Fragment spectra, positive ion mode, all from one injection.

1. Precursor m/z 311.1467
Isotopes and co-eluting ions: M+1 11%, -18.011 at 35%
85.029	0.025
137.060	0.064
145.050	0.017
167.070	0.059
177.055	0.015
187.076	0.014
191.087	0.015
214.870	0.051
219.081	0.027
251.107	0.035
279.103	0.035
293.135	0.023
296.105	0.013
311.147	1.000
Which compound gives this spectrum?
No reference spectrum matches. No formula scored well. Small ions: 85.029 C4H5O2+. Elutes at 5.4 min. Energy setting: 40.

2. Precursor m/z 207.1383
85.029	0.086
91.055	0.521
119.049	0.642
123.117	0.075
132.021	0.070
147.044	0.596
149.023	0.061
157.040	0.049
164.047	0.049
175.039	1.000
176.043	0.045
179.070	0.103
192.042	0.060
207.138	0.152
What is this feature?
Ion formula probably C13H19O2+. The spectrum may be mixed. Elutes at 5.4 min. Energy setting: 40.

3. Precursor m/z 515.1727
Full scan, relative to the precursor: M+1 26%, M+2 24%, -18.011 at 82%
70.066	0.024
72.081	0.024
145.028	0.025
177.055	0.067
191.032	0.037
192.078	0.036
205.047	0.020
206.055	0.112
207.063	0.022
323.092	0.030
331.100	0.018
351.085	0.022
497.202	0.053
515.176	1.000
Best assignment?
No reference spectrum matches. No formula scored well. Small ions: 72.081 C4H10N+, 70.066 C4H8N+. Elutes at 5.4 min. Energy setting: 40.

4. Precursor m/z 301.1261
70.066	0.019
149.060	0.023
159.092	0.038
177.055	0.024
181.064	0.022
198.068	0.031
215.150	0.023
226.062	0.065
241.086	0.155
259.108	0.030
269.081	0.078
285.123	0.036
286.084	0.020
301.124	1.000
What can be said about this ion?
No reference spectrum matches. No formula scored well. Small ions: 159.092 C10H11N2+, 70.066 C4H8N+. The spectrum may be mixed. Elutes at 5.4 min. Energy setting: 40.

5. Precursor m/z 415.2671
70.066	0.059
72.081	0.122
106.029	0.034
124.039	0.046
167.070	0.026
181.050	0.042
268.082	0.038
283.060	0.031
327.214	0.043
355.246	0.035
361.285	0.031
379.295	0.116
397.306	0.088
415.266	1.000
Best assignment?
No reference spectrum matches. No formula scored well. Small ions: 72.081 C4H10N+, 70.066 C4H8N+. The spectrum may be mixed. Elutes at 5.4 min. Energy setting: 40.

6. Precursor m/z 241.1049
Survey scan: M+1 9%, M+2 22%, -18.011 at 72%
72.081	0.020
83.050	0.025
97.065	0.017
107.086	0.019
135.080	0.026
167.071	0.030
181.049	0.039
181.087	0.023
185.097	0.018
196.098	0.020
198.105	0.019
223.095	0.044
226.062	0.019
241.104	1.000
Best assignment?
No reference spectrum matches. No formula scored well. Precursor loses H2O to 223.095. Small ions: 97.065 C6H9O+, 83.050 C5H7O+, 72.081 C4H10N+. Elutes at 5.4 min. Energy setting: 40.

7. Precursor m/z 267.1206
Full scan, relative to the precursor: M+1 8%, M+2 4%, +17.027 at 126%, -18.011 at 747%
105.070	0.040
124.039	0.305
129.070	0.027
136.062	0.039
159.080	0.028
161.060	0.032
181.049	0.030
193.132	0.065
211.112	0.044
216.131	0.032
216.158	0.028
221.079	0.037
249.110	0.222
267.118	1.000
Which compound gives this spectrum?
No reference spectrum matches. No formula scored well. Precursor loses H2O to 249.110, C2H6O to 221.079. Small ions: 129.070 C10H9+, 105.070 C8H9+. Elutes at 5.4 min. Energy setting: 40.

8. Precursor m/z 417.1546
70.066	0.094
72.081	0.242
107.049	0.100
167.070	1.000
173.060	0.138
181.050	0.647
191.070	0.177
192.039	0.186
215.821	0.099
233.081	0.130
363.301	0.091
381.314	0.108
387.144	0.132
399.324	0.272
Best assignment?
Ion formula probably C22H25O8+. The spectrum may be mixed. Elutes at 5.4 min. Energy setting: 40.
Peaks: 107.049 = C7H7O+ | 167.070 = C9H11O3+ | 173.060 = C11H9O2+ | 181.050 = C9H9O4+ | 191.070 = C11H11O3+ | 233.081 = C13H13O4+ | 387.144 = C21H23O7+ loss of CH2O

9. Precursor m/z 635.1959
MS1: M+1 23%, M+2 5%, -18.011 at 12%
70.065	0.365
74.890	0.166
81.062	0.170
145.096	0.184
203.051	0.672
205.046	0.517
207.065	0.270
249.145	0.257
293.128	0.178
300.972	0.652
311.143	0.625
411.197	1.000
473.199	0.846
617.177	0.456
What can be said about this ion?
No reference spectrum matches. No formula scored well. Small ions: 70.065 C4H8N+. Elutes at 5.4 min. Energy setting: 40.

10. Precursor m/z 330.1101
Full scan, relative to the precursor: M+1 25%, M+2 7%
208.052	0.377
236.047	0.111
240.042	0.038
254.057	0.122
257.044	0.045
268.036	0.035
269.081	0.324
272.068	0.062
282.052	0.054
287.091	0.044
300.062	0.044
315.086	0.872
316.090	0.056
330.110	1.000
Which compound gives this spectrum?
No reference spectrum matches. Formula candidates: C14H21NO6P+ (74% of fragment height). Under C14H21NO6P+: assigned ions: 282.052 C12H13NO5P+, 272.068 C11H15NO5P+, 268.036 C11H11NO5P+, 254.057 C11H13NO4P+, 240.042 C10H11NO4P+, 236.047 C11H11NO3P+. Elutes at 5.5 min. Energy setting: 40.

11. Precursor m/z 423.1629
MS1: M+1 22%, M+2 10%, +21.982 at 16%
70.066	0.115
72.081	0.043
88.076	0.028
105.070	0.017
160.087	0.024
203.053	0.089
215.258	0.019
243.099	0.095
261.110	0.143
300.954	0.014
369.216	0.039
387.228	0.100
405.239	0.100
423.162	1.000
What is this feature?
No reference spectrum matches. No formula scored well. Precursor loses C6H10O5 to 261.110, C6H12O6 to 243.099. Small ions: 160.087 C9H10N3+, 105.070 C8H9+, 88.076 C4H10NO+, 72.081 C4H10N+, 70.066 C4H8N+. Elutes at 5.5 min. Energy setting: 40.

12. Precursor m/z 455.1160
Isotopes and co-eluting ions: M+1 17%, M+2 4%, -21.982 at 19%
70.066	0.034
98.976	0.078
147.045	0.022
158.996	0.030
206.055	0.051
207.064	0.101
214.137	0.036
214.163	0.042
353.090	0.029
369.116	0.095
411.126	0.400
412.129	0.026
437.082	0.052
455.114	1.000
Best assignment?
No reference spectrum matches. No formula scored well. Precursor loses C3H2O3 to 369.116. Small ions: 70.066 C4H8N+. Elutes at 5.5 min. Energy setting: 40.

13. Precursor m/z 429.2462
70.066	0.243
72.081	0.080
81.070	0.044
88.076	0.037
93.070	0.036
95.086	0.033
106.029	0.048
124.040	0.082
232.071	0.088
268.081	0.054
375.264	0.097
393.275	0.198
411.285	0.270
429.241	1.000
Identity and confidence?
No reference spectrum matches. No formula scored well. Small ions: 124.040 C6H6NO2+, 95.086 C7H11+, 93.070 C7H9+, 88.076 C4H10NO+, 81.070 C6H9+, 72.081 C4H10N+, 70.066 C4H8N+. The spectrum may be mixed. Elutes at 5.5 min. Energy setting: 40.

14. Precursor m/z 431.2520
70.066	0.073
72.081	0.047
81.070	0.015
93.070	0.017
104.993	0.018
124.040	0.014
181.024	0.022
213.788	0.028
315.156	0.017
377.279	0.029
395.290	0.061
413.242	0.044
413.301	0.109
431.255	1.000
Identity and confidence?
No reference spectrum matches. No formula scored well. Precursor loses H2O to 413.242. Small ions: 124.040 C6H6NO2+, 93.070 C7H9+, 81.070 C6H9+, 72.081 C4H10N+, 70.066 C4H8N+. The spectrum may be mixed. Elutes at 5.5 min. Energy setting: 40.

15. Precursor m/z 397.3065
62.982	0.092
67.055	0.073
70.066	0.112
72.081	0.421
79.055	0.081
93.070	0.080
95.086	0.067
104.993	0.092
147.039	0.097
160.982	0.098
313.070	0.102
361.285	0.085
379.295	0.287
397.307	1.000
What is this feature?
Likely formula C22H40N2O4 ([M+H]+, ion C22H41N2O4+). The spectrum may be mixed. Elutes at 5.5 min. Energy setting: 40.
Peaks: 67.055 = C5H7+ | 70.066 = C4H8N+ | 72.081 = C4H10N+ | 79.055 = C6H7+ | 93.070 = C7H9+ | 95.086 = C7H11+ | 361.285 = C22H37N2O2+ loss of 2 H2O | 379.295 = C22H39N2O3+ loss of H2O | 397.307 = C22H41N2O4+ precursor

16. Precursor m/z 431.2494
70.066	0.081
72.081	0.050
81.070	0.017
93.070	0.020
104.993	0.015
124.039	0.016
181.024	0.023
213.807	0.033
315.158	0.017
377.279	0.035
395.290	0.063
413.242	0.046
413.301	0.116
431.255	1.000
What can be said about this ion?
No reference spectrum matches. No formula scored well. Small ions: 93.070 C7H9+, 81.070 C6H9+, 72.081 C4H10N+, 70.066 C4H8N+. The spectrum may be mixed. Elutes at 5.5 min. Energy setting: 40.

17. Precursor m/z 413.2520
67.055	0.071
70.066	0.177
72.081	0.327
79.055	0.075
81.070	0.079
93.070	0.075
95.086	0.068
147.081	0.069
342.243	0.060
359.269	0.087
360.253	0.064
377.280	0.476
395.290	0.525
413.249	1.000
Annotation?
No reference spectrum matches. No formula scored well. Small ions: 95.086 C7H11+, 93.070 C7H9+, 81.070 C6H9+, 79.055 C6H7+, 72.081 C4H10N+, 70.066 C4H8N+, 67.055 C5H7+. The spectrum may be mixed. Elutes at 5.5 min. Energy setting: 40.

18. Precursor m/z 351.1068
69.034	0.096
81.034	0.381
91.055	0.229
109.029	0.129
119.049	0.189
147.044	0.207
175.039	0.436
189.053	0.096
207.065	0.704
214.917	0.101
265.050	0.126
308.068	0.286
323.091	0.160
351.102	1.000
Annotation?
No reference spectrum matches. No formula scored well. Small ions: 109.029 C6H5O2+, 91.055 C7H7+, 81.034 C5H5O+, 69.034 C4H5O+. The spectrum may be mixed. Elutes at 5.5 min. Energy setting: 40.

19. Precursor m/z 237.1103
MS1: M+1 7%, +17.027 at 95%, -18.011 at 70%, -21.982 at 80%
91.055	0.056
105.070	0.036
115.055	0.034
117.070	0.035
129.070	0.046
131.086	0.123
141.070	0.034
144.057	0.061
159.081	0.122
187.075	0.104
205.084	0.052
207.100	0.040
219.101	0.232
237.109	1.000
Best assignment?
Likely formula C11H18O4 ([M+Na]+, ion C11H18NaO4+). This scan alone may not settle the call. Elutes at 5.5 min. Energy setting: 40.
Peaks: 91.055 = C7H7+ | 105.070 = C8H9+ | 115.055 = C9H7+ | 117.070 = C9H9+ | 129.070 = C10H9+ | 131.086 = C10H11+ | 141.070 = C11H9+ loss of H9NaO4 | 159.081 = C11H11O+ loss of H7NaO3 | 205.084 = C10H14NaO3+ loss of CH4O | 207.100 = C10H16NaO3+ loss of CH2O | 237.109 = C11H18NaO4+ precursor

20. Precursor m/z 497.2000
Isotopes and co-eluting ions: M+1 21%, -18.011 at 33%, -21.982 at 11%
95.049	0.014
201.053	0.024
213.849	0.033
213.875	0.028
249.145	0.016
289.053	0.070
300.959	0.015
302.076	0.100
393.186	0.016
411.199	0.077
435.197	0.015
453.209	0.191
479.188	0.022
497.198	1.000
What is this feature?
Likely formula C22H34O11 ([M+Na]+, ion C22H34NaO11+). This scan alone may not settle the call. Elutes at 5.5 min. Energy setting: 40.
Peaks: 95.049 = C6H7O+ | 201.053 = C10H10NaO3+ | 289.053 = C9H14NaO9+ | 411.199 = C19H32NaO8+ loss of C3H2O3 | 453.209 = C21H34NaO9+ loss of CO2 | 497.198 = C22H34NaO11+ precursor

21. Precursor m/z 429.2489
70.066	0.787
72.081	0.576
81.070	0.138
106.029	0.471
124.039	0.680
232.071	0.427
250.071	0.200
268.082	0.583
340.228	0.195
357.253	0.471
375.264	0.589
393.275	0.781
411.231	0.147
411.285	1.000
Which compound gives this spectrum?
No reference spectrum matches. No formula scored well. Precursor loses HCl to 393.275. Small ions: 124.039 C6H6NO2+, 81.070 C6H9+, 72.081 C4H10N+, 70.066 C4H8N+. The spectrum may be mixed. Elutes at 5.5 min. Energy setting: 40.

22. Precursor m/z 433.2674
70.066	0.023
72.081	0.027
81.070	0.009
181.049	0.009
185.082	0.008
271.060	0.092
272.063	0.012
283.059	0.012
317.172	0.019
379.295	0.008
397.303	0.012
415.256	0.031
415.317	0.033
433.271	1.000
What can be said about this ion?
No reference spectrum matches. No formula scored well. Small ions: 81.070 C6H9+, 72.081 C4H10N+, 70.066 C4H8N+. The spectrum may be mixed. Elutes at 5.5 min. Energy setting: 40.

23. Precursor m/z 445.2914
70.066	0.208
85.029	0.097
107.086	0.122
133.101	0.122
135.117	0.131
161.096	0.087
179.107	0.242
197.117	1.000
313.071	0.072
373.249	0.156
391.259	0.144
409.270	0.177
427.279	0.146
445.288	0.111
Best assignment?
Ion formula probably C22H41N2O7+. Another ion of the same compound would help confirm this. The spectrum may be mixed. Elutes at 5.5 min. Energy setting: 40.
Peaks: 70.066 = C4H8N+ | 85.029 = C4H5O2+ | 107.086 = C8H11+ | 133.101 = C10H13+ | 135.117 = C10H15+ | 161.096 = C11H13O+ | 179.107 = C11H15O2+ | 197.117 = C11H17O3+ | 373.249 = C22H33N2O3+ loss of H8O4 | 391.259 = C22H35N2O4+ loss of 3 H2O | 409.270 = C22H37N2O5+ loss of 2 H2O | 445.288 = C22H41N2O7+ precursor

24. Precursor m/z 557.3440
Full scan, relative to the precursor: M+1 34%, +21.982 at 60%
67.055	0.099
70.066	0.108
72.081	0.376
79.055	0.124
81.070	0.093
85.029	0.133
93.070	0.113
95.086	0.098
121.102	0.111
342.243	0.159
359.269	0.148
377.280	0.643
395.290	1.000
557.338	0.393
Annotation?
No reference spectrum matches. Formula candidates: C28H49N2O9+ (92% of fragment height). The first would be C28H48N2O9 as [M+H]+. Under C28H49N2O9+: fragment formulas: 395.290 C22H39N2O4+, 377.280 C22H37N2O3+, 359.269 C22H35N2O2+, 121.102 C9H13+, 95.086 C7H11+, 93.070 C7H9+, 85.029 C4H5O2+, 81.070 C6H9+, 79.055 C6H7+, 72.081 C4H10N+, 70.066 C4H8N+, 67.055 C5H7+. Elutes at 5.5 min. Energy setting: 40.

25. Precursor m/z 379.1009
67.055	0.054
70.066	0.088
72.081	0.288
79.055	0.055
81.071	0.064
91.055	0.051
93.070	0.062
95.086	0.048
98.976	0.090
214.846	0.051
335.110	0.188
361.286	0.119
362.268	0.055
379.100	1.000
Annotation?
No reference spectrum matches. No formula scored well. Small ions: 95.086 C7H11+, 93.070 C7H9+, 91.055 C7H7+, 81.071 C6H9+, 79.055 C6H7+, 72.081 C4H10N+, 70.066 C4H8N+, 67.055 C5H7+. The spectrum may be mixed. Elutes at 5.5 min. Energy setting: 40.

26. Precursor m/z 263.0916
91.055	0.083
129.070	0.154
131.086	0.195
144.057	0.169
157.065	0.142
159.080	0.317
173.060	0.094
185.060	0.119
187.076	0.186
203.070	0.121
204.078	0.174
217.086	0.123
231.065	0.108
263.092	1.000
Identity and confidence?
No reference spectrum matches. No formula scored well. Precursor loses CH4O to 231.065, CH2O2 to 217.086, C2H4O2 to 203.070. Small ions: 131.086 C10H11+, 129.070 C10H9+, 91.055 C7H7+. The spectrum may be mixed. Elutes at 5.6 min. Energy setting: 40.

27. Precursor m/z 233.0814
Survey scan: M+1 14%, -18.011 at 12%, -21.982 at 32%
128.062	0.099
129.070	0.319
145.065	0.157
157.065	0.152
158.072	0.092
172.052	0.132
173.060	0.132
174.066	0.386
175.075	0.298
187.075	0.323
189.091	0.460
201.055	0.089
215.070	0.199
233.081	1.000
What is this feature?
Likely formula C13H12O4 ([M+H]+, ion C13H13O4+). Elutes at 5.6 min. Energy setting: 40.
Peaks: 128.062 = C10H8+• | 129.070 = C10H9+ | 145.065 = C10H9O+ loss of C3H4O3 | 157.065 = C11H9O+ loss of C2H4O3 | 158.072 = C11H10O+• | 172.052 = C11H8O2+• | 173.060 = C11H9O2+ loss of C2H4O2 | 175.075 = C11H11O2+ loss of C2H2O2 | 187.075 = C12H11O2+ loss of CH2O2 | 189.091 = C12H13O2+ loss of CO2 | 201.055 = C12H9O3+ loss of CH4O | 215.070 = C13H11O3+ loss of H2O | 233.081 = C13H13O4+ precursor

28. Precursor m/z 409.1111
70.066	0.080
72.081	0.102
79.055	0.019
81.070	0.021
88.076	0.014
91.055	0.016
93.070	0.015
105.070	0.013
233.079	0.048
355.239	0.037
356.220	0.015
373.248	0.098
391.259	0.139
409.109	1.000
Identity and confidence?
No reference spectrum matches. No formula scored well. Precursor loses C6H8O6 to 233.079. Small ions: 105.070 C8H9+, 93.070 C7H9+, 91.055 C7H7+, 88.076 C4H10NO+, 81.070 C6H9+, 79.055 C6H7+, 72.081 C4H10N+, 70.066 C4H8N+. The spectrum may be mixed. Elutes at 5.6 min. Energy setting: 40.

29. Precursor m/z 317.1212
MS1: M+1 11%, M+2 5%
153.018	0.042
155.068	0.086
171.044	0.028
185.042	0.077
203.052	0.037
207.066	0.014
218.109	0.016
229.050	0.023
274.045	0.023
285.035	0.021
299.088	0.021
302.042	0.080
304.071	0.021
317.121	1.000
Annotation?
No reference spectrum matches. No formula scored well. Precursor loses C6H10O5 to 155.068. Elutes at 5.6 min. Energy setting: 40.

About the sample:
Source: Triticum aestivum
Instrument: Thermo Q Exactive HF-X Orbitrap
Sample metadata: material: grain; extract: 80% methanol; method: positive polarity, C18; strain: Zhoumai 22; cultivar: ZM22; sample source: wheat grains
Data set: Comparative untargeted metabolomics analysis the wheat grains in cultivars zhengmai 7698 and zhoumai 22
